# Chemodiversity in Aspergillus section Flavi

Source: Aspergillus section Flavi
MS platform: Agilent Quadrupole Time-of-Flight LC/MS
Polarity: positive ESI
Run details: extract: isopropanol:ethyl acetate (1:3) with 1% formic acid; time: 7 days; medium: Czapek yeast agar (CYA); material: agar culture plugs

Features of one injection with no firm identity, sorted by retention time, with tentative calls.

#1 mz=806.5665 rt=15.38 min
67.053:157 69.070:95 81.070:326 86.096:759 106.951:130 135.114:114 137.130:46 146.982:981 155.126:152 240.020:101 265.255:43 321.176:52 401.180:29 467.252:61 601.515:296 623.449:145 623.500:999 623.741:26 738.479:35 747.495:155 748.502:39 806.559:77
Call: Tentative composition C44H82NNaO8P+. Class: Glycerophospholipids. (p = 0.63).
Annotated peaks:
  67.053 C5H7+
  69.070 C5H9+
  81.070 C6H9+
  86.096 C5H12N+
  146.982 C2H5NaO4P+
  467.252 C23H41NaO6P+
  806.559 C44H82NNaO8P+ precursor

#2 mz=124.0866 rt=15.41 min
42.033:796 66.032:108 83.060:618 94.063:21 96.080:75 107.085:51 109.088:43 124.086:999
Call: Composition C6H10N3+; not identified further. This scan alone may not settle the call. (p = 0.98).
Annotated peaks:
  42.033 C2H4N+
  83.060 C4H7N2+
  124.086 C6H10N3+ precursor

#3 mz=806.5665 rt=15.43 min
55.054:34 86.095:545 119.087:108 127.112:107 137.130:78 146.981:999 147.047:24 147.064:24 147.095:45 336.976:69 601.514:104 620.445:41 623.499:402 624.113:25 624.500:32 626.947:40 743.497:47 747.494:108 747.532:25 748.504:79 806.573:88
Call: Tentative composition C44H82NNaO8P+. (p = 0.63).
Annotated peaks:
  86.095 C5H12N+
  127.112 C8H15O+
  146.981 C2H5NaO4P+
  601.514 C37H70NaO4+
  747.494 C41H73NaO8P+
  806.573 C44H82NNaO8P+ precursor

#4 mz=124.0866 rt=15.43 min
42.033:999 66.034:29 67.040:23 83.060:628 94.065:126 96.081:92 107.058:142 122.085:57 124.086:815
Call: Composition C6H10N3+; not identified further. This scan alone may not settle the call. (p = 0.96).
Annotated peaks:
  42.033 C2H4N+
  83.060 C4H7N2+
  124.086 C6H10N3+ precursor

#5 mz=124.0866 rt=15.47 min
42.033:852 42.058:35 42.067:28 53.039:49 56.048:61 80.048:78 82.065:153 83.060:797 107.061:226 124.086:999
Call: Composition C6H10N3+; not identified further. (p = 1.00).
Annotated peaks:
  53.039 C4H5+
  82.065 C5H8N+
  83.060 C4H7N2+
  107.061 C6H7N2+
  124.086 C6H10N3+ precursor

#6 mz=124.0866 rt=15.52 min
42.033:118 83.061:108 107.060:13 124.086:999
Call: Composition C6H10N3+; not identified further. (p = 1.00).
Annotated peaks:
  83.061 C4H7N2+
  107.060 C6H7N2+
  124.086 C6H10N3+ precursor

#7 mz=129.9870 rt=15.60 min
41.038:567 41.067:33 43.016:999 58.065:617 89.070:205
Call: Unassigned.

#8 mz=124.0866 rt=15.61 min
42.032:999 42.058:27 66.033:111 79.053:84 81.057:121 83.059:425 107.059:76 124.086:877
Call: Composition C6H10N3+; not identified further. This scan alone may not settle the call.

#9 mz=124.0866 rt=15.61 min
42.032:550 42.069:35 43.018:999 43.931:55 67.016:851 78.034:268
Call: Tentative composition C6H10N3+.

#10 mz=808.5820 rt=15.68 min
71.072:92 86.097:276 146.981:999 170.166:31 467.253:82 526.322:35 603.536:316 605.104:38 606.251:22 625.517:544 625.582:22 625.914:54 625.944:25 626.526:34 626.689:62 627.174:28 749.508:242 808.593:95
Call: Composition C44H84NNaO8P+; not identified further. Class: Glycerophospholipids. (p = 0.95).
Annotated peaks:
  86.097 C5H12N+
  146.981 C2H5NaO4P+
  467.253 C23H41NaO6P+
  749.508 C41H75NaO8P+

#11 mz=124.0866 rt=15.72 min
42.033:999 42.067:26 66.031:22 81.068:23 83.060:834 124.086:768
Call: Composition C6H10N3+; not identified further. This scan alone may not settle the call. (p = 0.98).
Annotated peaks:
  42.033 C2H4N+
  83.060 C4H7N2+
  124.086 C6H10N3+ precursor

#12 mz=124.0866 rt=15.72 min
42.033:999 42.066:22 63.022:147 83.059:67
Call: C6H10N3+; most likely C6H9N3 as [M+H]+. No structure assigned. This scan alone may not settle the call. (p = 0.92).
Chance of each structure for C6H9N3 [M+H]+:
  3,3'-Iminobispropanenitrile, N#CCCNCCC#N: 0.32
  2,4,6-trimethyl-1,3,5-triazine, Cc1nc(C)nc(C)n1: 0.21
  none of these: 0.47
Annotated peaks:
  42.033 C2H4N+
  63.022 C5H3+
  83.059 C4H7N2+

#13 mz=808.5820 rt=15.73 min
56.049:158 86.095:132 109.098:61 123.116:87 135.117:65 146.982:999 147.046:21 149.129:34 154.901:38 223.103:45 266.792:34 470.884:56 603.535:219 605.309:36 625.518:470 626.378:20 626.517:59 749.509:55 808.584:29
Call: Tentative composition C44H84NNaO8P+. Class: Glycerophospholipids. This scan alone may not settle the call. (p = 0.75).
Annotated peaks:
  56.049 C3H6N+
  86.095 C5H12N+
  123.116 C9H15+
  135.117 C10H15+
  146.982 C2H5NaO4P+
  625.518 C41H69O4+
  749.509 C41H75NaO8P+
  808.584 C44H84NNaO8P+ precursor

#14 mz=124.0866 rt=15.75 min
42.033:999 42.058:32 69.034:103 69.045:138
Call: C6H10N3+; most likely C6H9N3 as [M+H]+. No structure assigned. This scan alone may not settle the call. (p = 0.92).
Chance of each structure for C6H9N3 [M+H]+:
  3,3'-Iminobispropanenitrile, N#CCCNCCC#N: 0.32
  2,4,6-trimethyl-1,3,5-triazine, Cc1nc(C)nc(C)n1: 0.21
  none of these: 0.47
Annotated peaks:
  42.033 C2H4N+
  69.045 C3H5N2+

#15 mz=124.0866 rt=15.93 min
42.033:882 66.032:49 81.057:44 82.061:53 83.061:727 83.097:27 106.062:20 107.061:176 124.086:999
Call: Composition C6H10N3+; not identified further. This scan alone may not settle the call. (p = 0.98).
Annotated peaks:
  83.061 C4H7N2+
  107.061 C6H7N2+
  124.086 C6H10N3+ precursor

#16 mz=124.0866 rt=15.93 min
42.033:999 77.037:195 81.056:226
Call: C6H10N3+; most likely C6H9N3 as [M+H]+. No structure assigned. (p = 0.88).
Chance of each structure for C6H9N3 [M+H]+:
  N-[(methyldiazenyl)methyl]but-3-en-1-yn-1-amine, C=CC#CNCN=NC: 0.06
  (3-methyl-2-pyridinyl)hydrazine, Cc1cccnc1NN: 0.04
  (6-methyl-3-pyridinyl)hydrazine, Cc1ccc(NN)cn1: 0.03
  none of these: 0.87
Annotated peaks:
  42.033 C2H4N+

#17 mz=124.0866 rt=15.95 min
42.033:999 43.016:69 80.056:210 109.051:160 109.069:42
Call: Tentative composition C6H10N3+. (p = 0.52).
Chance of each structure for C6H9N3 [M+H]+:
  benzene-1,3,5-triamine, Nc1cc(N)cc(N)c1: 0.33
  none of these: 0.67
Annotated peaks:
  42.033 C2H4N+

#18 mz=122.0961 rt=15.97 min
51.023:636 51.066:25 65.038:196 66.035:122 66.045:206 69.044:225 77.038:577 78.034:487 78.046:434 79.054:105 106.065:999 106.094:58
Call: Likely N,N-Dimethylaniline, CN(C)c1ccccc1 (C8H11N, [M+H]+). Class: Organonitrogen compounds. (p = 0.87).
Chance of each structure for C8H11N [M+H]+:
  N,N-Dimethylaniline, CN(C)c1ccccc1: 0.87
  none of these: 0.13
Annotated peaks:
  51.023 C4H3+
  65.038 C5H5+
  77.038 C6H5+ phenyl
  78.034 C5H4N+
  78.046 C6H6+•
  79.054 C6H7+
  106.065 C7H8N+

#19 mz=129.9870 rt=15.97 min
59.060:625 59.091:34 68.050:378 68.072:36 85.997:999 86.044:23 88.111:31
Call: Mass differences fit CO2 to 85.997.

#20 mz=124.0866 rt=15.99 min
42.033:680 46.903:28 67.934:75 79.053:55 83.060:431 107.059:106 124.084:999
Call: Mass differences fit NH3 to 107.059. Fragments with one fitting formula: 107.059 C6H7N2+, 83.060 C4H7N2+.

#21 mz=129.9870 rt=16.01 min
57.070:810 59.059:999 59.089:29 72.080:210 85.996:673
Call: Mass differences fit CO2 to 85.996.

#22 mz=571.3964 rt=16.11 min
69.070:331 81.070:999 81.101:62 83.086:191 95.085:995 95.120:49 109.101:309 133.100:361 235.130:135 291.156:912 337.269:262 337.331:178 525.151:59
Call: Tentative composition C33H56NaO6+.
Annotated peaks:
  69.070 C5H9+
  81.070 C6H9+
  83.086 C6H11+
  95.085 C7H11+
  109.101 C8H13+
  235.130 C12H20NaO3+
  291.156 C15H24NaO4+
  337.269 C19H38NaO3+
